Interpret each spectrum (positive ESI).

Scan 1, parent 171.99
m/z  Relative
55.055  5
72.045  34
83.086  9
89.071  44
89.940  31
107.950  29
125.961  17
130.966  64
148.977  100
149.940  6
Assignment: Likely inorganic or metal-containing ion. tR 2.9 min.

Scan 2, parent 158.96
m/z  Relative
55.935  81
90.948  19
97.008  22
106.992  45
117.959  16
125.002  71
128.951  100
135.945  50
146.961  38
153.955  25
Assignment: Likely inorganic or metal-containing ion. tR 2.9 min.

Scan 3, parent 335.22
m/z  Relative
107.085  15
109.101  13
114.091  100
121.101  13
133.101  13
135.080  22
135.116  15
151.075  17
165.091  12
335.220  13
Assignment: Fragments with one fitting formula: 135.080 C9H11O+, 114.091 C6H12NO+, 109.101 C8H13+, 107.085 C8H11+. tR 2.9 min.

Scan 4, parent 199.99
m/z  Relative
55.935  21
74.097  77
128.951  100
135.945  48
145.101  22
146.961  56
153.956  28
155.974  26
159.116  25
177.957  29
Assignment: Reads as iron adduct ion (FeC4H13O3Cl+). tR 2.9 min.

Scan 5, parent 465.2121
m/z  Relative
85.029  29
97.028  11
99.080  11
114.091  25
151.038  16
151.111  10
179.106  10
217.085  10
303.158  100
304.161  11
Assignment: Fragments with one fitting formula: 114.091 C6H12NO+, 99.080 C6H11O+, 97.028 C5H5O2+, 85.029 C4H5O2+. tR 2.9 min.

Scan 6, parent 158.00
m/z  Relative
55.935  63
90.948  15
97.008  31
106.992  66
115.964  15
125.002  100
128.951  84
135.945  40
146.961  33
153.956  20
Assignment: Likely inorganic or metal-containing ion. tR 2.9 min.

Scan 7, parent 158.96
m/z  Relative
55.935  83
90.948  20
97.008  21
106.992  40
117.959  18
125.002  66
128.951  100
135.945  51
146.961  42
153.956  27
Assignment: Likely inorganic or metal-containing ion. tR 2.9 min.

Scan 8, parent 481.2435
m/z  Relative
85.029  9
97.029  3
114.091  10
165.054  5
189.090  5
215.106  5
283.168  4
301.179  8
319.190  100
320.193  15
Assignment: Fragments with one fitting formula: 114.091 C6H12NO+, 85.029 C4H5O2+. tR 2.8 min.

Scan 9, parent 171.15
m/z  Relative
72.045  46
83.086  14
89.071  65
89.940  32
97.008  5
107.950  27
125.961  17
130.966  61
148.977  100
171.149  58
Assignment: Fragments with one fitting formula: 89.071 C3H9N2O+, 83.086 C6H11+, 72.045 C3H6NO+. tR 2.9 min.

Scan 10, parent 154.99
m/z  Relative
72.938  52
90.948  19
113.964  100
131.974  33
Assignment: Likely inorganic or metal-containing ion. tR 2.9 min.

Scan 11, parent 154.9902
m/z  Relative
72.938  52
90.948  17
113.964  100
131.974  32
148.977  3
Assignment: Likely inorganic or metal-containing ion. tR 2.9 min.

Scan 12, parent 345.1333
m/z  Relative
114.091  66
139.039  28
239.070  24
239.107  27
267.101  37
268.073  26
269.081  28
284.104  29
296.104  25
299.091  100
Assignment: Fragments with one fitting formula: 114.091 C6H12NO+. tR 2.8 min.

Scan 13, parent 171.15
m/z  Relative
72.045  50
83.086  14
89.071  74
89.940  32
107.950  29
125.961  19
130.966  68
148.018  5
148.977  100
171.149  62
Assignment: Fragments with one fitting formula: 89.071 C3H9N2O+, 83.086 C6H11+, 72.045 C3H6NO+. tR 2.8 min.

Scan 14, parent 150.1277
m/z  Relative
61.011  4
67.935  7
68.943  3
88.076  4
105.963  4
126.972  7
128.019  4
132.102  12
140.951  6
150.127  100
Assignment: Not annotated. tR 2.9 min.

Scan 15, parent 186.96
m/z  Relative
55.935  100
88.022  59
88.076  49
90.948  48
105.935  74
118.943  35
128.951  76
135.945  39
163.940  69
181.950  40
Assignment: Likely inorganic or metal-containing ion. tR 2.9 min.

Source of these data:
Species: Euphorbiaceae
MS platform: Q-Exactive Plus
Preparation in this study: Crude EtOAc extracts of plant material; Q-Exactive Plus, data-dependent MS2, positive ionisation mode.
Material: plant crude extract
Extract: ethyl acetate
Setting: New Caledonia
Method: Q-Exactive Plus, ddMS2, positive mode
Data set: New Caledonian Euphorbiaceae part1
